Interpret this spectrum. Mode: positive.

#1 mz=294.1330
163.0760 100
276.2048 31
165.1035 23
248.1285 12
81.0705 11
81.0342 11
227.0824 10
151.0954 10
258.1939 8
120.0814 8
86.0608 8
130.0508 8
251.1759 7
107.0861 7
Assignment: Ion formula probably C15H20NO5+. This ion alone may not settle the call. Elutes at 11.1 min.
Fragment ions: 81.0342 C5H5O+; 81.0705 C6H9+; 107.0861 C8H11+; 163.0760 C10H11O2+; 248.1285 C14H18NO3+

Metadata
Source given for the study: cereal vinegar sediment (food)
Acquired on: Q Exactive HF-X
Material: cereal vinegar sediment
Extract: 80% methanol
Method: positive mode, HSS T3, Q Exactive HF-X
Study: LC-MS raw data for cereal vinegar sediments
Keywords: cereal vinegar sediment, LC-MS
